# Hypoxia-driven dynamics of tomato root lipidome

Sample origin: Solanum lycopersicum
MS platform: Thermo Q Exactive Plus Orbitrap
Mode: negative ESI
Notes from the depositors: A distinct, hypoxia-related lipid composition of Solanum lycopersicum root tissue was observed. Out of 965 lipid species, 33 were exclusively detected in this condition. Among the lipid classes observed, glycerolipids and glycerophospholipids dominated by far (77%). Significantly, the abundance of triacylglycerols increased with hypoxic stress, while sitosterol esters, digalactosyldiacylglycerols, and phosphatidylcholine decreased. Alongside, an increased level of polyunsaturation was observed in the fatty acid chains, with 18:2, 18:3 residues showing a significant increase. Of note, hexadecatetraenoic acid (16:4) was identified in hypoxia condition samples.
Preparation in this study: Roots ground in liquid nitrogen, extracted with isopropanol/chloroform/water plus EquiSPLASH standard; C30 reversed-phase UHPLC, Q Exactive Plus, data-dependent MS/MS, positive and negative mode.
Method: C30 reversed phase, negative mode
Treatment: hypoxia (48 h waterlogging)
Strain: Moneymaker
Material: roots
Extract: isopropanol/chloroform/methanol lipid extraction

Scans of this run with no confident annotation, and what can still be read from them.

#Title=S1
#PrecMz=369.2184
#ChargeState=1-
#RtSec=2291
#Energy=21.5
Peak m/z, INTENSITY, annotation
69.9485, 9, 
69.9525, 36, 
72.0051, 3, 
112.9839, 7, 
178.0871, 4, C10H12NO2-
232.9861, 18, 
233.1657, 63, C14H21N2O-
295.1815, 100, C19H23N2O- (loss of C3H6O2)
ID: Ion formula probably C22H29N2O3-. A better scan would help confirm this. Estimated probability 0.82.

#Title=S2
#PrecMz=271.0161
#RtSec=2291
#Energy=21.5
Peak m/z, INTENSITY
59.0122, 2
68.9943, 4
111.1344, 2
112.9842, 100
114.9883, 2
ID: Reads as inorganic or metal-containing ion. A better scan would help confirm this. Estimated probability 0.78.

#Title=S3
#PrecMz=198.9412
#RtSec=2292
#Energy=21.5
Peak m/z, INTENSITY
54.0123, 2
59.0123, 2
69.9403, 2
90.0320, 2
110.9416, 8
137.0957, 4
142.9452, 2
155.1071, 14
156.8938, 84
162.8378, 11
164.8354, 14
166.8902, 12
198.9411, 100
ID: Reads as inorganic or metal-containing ion. Estimated probability 0.80. The spectrum may be mixed.

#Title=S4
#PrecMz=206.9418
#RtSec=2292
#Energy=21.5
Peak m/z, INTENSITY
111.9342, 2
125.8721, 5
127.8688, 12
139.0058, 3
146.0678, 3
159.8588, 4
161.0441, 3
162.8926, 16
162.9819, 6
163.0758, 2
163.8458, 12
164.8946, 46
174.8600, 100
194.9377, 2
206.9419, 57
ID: Reads as inorganic or metal-containing ion. Estimated probability 0.80. The spectrum may be mixed.

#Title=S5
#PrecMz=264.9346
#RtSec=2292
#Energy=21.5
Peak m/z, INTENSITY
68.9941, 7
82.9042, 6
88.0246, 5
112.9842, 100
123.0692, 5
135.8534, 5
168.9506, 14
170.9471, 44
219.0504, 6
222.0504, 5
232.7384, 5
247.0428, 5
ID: Reads as inorganic or metal-containing ion. Estimated probability 0.80.

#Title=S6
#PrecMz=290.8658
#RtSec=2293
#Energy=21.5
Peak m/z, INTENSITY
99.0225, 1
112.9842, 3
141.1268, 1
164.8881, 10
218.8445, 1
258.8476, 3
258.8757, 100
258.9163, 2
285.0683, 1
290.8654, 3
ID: Reads as inorganic or metal-containing ion. A better scan would help confirm this. Estimated probability 0.78.

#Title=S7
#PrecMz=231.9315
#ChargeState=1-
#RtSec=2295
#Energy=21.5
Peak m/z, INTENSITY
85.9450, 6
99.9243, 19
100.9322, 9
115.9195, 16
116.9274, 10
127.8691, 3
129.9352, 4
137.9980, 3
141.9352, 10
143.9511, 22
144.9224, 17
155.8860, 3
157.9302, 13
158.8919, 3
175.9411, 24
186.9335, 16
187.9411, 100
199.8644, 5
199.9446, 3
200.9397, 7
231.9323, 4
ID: Reads as inorganic or metal-containing ion. Estimated probability 0.80.

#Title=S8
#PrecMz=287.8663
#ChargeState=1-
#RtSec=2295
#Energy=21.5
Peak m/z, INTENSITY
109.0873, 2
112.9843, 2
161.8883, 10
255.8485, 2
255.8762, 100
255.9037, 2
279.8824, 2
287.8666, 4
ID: Reads as inorganic or metal-containing ion. A better scan would help confirm this. Estimated probability 0.78.

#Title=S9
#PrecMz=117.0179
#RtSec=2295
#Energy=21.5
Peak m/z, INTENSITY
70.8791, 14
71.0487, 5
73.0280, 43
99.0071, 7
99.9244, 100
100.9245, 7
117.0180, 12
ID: Reads as inorganic or metal-containing ion. Estimated probability 0.80. The spectrum may be mixed.

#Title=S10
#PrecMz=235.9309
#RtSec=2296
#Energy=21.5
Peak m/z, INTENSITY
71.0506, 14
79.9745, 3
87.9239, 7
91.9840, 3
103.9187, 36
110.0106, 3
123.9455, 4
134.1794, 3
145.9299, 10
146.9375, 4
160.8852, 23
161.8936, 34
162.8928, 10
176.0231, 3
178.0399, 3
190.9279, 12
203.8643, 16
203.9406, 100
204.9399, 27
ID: Reads as inorganic or metal-containing ion. Estimated probability 0.80. The spectrum may be mixed.

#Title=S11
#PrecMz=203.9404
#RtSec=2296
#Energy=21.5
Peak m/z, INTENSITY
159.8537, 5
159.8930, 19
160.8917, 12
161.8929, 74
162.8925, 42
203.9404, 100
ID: Reads as inorganic or metal-containing ion. Estimated probability 0.80.

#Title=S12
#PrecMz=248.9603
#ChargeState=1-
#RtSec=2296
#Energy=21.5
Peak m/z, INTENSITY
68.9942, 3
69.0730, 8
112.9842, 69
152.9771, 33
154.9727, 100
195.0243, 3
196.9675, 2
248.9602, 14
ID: Reads as inorganic or metal-containing ion. Estimated probability 0.80.

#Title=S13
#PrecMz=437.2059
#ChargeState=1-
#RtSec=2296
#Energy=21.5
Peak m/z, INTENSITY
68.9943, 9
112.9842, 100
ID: Ion formula probably C23H30N2NaO5-. Another ion of the same compound would help confirm this.

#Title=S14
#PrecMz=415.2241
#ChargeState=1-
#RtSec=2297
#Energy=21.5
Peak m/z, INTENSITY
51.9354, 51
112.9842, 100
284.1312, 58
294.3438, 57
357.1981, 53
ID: Ion formula probably C23H31N2O5-. Some main peaks are unassigned, so the spectrum may be mixed.

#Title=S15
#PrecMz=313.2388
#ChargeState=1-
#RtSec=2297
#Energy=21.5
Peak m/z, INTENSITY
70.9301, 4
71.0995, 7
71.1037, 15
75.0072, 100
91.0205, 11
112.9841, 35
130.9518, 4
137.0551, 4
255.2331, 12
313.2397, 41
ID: C18H33O4-; most likely C18H34O4 as [M-H]-. No structure assigned. Some main peaks are unassigned, so the spectrum may be mixed.

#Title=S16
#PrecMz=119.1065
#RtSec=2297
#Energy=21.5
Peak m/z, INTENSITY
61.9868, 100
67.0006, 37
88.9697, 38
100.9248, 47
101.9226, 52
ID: Reads as inorganic or metal-containing ion. A better scan would help confirm this. Estimated probability 0.78. The spectrum may be mixed.

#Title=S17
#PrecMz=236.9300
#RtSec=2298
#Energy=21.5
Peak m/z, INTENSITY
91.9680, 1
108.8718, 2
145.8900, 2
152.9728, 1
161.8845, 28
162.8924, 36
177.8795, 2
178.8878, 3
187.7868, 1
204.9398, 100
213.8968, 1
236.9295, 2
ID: Reads as inorganic or metal-containing ion. Estimated probability 0.80.

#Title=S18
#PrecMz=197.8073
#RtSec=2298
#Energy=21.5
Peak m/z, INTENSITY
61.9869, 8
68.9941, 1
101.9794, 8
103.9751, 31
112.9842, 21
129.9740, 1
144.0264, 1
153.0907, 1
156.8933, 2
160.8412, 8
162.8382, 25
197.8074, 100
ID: Reads as inorganic or metal-containing ion. Estimated probability 0.80.

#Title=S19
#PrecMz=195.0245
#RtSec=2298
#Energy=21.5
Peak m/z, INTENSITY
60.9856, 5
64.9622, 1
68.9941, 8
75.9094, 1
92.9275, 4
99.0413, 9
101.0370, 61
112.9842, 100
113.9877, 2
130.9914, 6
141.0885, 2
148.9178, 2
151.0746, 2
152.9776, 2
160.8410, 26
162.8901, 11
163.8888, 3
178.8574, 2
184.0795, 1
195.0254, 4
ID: Reads as inorganic or metal-containing ion. Estimated probability 0.80.

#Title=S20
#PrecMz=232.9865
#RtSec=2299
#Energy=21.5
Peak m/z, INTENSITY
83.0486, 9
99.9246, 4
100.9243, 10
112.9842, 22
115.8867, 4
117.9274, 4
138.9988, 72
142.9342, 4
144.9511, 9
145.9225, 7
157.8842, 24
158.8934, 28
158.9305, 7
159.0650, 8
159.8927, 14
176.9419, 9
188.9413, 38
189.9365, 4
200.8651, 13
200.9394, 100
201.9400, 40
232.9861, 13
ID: Reads as inorganic or metal-containing ion. Estimated probability 0.80. The spectrum may be mixed.

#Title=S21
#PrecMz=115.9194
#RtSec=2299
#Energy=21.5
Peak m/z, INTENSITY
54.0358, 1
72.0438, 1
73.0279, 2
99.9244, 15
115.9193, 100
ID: Reads as inorganic or metal-containing ion. A better scan would help confirm this. Estimated probability 0.78.

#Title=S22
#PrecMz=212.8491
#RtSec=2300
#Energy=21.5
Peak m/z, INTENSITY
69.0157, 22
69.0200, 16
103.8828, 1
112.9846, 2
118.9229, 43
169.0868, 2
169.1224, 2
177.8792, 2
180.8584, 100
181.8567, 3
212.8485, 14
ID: Reads as inorganic or metal-containing ion. Estimated probability 0.80. The spectrum may be mixed.
